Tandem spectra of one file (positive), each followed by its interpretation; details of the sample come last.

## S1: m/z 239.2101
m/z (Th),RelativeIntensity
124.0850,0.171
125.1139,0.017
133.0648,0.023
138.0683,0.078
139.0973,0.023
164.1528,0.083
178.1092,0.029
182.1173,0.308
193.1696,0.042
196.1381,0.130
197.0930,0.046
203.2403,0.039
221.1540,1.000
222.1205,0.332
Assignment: Composition C14H27N2O+; not identified further. This scan alone may not settle the call. Some main peaks are unassigned, so the spectrum may be mixed. It comes off at 1378 s.

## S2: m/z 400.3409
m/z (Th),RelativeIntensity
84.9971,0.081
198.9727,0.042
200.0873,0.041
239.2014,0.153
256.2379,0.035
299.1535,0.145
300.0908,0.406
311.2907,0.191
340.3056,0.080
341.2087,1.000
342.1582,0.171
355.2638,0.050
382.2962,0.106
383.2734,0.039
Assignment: Composition C23H46NO4+; not identified further. This scan alone may not settle the call. Some main peaks are unassigned, so the spectrum may be mixed. It comes off at 1380 s.

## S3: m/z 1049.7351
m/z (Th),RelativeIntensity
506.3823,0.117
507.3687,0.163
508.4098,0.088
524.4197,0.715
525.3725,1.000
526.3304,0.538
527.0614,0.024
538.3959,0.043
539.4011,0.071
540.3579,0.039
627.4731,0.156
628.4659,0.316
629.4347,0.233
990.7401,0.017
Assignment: Composition C52H109N2O14P2+; not identified further. What was isolated is the M+2 isotope of that ion. It comes off at 1392 s.

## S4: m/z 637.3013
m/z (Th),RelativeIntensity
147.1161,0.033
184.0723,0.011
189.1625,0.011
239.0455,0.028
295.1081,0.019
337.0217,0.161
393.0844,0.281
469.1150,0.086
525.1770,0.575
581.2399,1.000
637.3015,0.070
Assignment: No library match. Candidate ion formulas, none certain: C29H49O15+ (92% of fragment height). The first would be C29H48O15 as [M+H]+. Precursor loses C4H8 to 581.2399. It comes off at 1396 s.

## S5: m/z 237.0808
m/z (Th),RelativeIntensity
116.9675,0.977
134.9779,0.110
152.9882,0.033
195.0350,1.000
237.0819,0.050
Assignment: Probably not a sample metabolite as such: calcium adduct ion, CaC8H21O3S+. It comes off at 1418 s.

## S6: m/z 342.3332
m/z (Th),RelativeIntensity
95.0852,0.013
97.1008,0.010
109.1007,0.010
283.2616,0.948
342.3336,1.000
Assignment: Likely hexadecanoylcholine, CCCCCCCCCCCCCCCC(=O)OCC[N+](C)(C)C or a close isomer (C21H44NO2, [M]+). It comes off at 1418 s.
Chance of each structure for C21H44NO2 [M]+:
- hexadecanoylcholine, CCCCCCCCCCCCCCCC(=O)OCC[N+](C)(C)C, p=0.72
- other, p=0.28

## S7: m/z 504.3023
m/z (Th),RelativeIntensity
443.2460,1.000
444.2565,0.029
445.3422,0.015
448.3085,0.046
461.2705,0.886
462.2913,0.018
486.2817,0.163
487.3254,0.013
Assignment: Composition C23H48NNaO7P+; not identified further. This scan alone may not settle the call. Some main peaks are unassigned, so the spectrum may be mixed. It comes off at 1429 s.

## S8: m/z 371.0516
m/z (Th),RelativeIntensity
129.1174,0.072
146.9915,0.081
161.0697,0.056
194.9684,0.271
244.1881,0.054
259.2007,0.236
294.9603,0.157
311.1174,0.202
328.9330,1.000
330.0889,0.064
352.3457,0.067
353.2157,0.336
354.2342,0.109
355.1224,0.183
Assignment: Reads as metal adduct ion. This scan alone may not settle the call. It comes off at 1433 s.

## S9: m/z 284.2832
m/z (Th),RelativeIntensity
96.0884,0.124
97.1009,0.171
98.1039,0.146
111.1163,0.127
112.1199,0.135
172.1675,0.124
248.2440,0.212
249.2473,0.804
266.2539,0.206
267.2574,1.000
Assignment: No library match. No formula scored well. Precursor loses NH3 to 267.2574, H2O + NH3 to 249.2473. It comes off at 1448 s.

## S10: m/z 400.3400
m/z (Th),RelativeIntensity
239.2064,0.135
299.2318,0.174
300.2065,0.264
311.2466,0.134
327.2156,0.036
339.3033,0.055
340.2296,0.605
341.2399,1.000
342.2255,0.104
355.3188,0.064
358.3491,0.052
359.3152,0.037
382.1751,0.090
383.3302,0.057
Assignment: Composition C23H46NO4+; not identified further. This scan alone may not settle the call. Some main peaks are unassigned, so the spectrum may be mixed. It comes off at 1451 s.

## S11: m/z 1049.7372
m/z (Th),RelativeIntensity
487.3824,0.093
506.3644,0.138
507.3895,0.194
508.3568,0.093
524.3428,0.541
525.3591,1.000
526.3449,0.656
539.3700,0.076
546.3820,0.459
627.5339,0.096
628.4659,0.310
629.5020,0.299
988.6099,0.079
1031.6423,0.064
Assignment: Tentative composition C52H109N2O14P2+. What was isolated is the M+2 isotope of that ion. It comes off at 1454 s.

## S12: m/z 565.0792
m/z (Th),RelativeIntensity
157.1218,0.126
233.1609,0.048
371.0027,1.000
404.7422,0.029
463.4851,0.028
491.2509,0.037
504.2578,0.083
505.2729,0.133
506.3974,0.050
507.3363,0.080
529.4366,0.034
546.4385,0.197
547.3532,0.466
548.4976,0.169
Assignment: [M+H]+ of C16H26N2O16P2; a weak lead is dTDP-D-glucose, Cc1cn(C2CC(O)C(COP(=O)(O)OP(=O)(O)OC3OC(CO)C(O)C(O)C3O)O2)c(=O)[nH]c1=O or something close to it. It comes off at 1481 s.
Chance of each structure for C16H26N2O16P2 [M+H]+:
- dTDP-D-glucose, Cc1cn(C2CC(O)C(COP(=O)(O)OP(=O)(O)OC3OC(CO)C(O)C(O)C3O)O2)c(=O)[nH]c1=O, p=0.56
- other, p=0.44

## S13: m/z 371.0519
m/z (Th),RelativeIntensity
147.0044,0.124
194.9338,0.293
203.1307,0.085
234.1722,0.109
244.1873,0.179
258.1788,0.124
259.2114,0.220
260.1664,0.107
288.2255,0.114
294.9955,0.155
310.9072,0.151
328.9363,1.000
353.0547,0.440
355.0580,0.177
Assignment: Reads as metal adduct ion. This scan alone may not settle the call. It comes off at 1496 s.

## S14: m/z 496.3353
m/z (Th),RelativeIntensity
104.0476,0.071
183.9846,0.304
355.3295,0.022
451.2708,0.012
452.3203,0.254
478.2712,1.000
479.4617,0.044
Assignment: Composition C24H51NO7P+; not identified further. This scan alone may not settle the call. Some main peaks are unassigned, so the spectrum may be mixed. It comes off at 1504 s.

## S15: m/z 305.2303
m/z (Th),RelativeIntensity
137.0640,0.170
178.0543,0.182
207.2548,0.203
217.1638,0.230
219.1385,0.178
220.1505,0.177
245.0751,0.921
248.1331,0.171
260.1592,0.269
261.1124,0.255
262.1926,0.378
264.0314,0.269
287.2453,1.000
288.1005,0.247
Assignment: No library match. No formula scored well. Precursor loses H3PO4 to 207.2548. It comes off at 1520 s.

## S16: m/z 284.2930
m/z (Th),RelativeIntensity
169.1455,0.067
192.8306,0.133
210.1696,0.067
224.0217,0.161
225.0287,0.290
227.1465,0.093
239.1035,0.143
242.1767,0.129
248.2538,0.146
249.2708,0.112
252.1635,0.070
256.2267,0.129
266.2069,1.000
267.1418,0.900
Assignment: Tentative composition C18H38NO+. Some main peaks are unassigned, so the spectrum may be mixed. It comes off at 1526 s.

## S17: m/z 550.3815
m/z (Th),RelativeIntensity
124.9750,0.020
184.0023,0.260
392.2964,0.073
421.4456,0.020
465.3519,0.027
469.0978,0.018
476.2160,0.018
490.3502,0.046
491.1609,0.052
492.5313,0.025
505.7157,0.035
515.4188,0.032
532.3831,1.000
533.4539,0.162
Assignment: Tentative composition C28H57NO7P+. Some main peaks are unassigned, so the spectrum may be mixed. It comes off at 1528 s.

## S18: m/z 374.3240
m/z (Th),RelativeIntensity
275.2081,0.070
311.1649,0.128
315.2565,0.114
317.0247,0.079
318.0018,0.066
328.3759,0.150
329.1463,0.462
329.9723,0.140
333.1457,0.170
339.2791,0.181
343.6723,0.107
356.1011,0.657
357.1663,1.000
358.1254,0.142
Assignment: Tentative composition C21H44NO4+. This scan alone may not settle the call. Some main peaks are unassigned, so the spectrum may be mixed. It comes off at 1533 s.

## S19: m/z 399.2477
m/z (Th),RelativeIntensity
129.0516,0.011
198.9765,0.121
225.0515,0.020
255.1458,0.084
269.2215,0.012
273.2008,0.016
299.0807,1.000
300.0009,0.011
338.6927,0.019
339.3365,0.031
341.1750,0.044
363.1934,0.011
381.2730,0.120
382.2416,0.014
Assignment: Composition C18H40O7P+; not identified further. This scan alone may not settle the call. Some main peaks are unassigned, so the spectrum may be mixed. It comes off at 1565 s.

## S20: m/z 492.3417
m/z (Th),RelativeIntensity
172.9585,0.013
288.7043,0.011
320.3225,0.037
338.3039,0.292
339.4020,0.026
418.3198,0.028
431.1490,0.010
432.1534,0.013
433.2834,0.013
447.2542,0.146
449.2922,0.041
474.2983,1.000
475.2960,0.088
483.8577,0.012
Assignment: Composition C25H51NO6P+; not identified further. This scan alone may not settle the call. Some main peaks are unassigned, so the spectrum may be mixed. It comes off at 1601 s.

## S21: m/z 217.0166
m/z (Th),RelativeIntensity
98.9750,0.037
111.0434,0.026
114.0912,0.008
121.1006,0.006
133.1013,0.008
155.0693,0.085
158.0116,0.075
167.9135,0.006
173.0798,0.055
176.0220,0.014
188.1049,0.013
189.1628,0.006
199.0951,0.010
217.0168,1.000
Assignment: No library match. No formula scored well. Fragments with one fitting formula: 111.0434 C6H7O2+. It comes off at 1604 s.

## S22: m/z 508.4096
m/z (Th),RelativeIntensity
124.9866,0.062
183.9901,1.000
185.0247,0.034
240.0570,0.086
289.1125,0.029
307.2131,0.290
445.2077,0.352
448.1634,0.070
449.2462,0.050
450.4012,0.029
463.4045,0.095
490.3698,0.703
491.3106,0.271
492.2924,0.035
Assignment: Composition C27H59NO5P+; not identified further. This scan alone may not settle the call. Some main peaks are unassigned, so the spectrum may be mixed. It comes off at 1611 s.

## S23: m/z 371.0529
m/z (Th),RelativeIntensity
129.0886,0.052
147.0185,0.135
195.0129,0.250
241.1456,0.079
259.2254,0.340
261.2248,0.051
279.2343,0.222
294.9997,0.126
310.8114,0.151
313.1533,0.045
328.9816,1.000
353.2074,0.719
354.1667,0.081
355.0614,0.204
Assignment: Reads as metal adduct ion. This scan alone may not settle the call. It comes off at 1622 s.

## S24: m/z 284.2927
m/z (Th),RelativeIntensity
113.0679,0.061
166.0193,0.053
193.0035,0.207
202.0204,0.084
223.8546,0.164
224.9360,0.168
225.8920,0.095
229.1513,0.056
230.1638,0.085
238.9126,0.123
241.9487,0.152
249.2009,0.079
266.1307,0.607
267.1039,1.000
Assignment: Tentative composition C18H38NO+. Some main peaks are unassigned, so the spectrum may be mixed. It comes off at 1658 s.

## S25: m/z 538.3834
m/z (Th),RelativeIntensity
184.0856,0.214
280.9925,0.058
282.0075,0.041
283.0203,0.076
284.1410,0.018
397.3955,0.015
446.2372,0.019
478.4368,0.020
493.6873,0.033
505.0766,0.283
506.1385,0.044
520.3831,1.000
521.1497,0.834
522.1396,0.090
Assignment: Composition C27H57NO7P+; not identified further. This scan alone may not settle the call. Some main peaks are unassigned, so the spectrum may be mixed. It comes off at 1693 s.

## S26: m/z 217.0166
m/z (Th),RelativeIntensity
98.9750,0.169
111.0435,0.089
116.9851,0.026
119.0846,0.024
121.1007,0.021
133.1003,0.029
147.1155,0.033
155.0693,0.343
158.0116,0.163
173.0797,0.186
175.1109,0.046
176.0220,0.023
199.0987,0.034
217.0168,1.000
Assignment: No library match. No formula scored well. Fragments with one fitting formula: 111.0435 C6H7O2+. It comes off at 1699 s.

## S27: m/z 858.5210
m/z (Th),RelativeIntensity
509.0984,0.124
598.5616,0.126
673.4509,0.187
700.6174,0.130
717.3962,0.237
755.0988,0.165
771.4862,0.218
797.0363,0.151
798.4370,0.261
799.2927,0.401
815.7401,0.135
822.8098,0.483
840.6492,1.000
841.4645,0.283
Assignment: Composition C46H78NNaO10P+; not identified further. This scan alone may not settle the call. Some main peaks are unassigned, so the spectrum may be mixed. It comes off at 1709 s.

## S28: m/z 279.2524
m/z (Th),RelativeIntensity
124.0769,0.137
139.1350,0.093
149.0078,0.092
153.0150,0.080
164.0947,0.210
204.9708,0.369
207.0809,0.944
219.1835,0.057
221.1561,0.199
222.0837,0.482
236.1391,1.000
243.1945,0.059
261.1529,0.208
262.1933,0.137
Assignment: Tentative composition C16H31N4+. This scan alone may not settle the call. Some main peaks are unassigned, so the spectrum may be mixed. It comes off at 1717 s.

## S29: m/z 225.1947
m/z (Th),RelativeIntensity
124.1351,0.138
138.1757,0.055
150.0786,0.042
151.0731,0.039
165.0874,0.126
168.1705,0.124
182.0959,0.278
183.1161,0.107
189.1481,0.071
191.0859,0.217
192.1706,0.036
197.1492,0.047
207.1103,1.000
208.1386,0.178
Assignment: Composition C13H25N2O+; not identified further. This scan alone may not settle the call. Some main peaks are unassigned, so the spectrum may be mixed. It comes off at 1718 s.

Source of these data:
Organism or sample type: Mus musculus
Method: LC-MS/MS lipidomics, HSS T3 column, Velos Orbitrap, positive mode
Material: lung
Strain: C57BL/6J
Title: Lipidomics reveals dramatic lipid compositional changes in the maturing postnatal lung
Tags: lipidomics, metabolomics, lung, development, proteomics
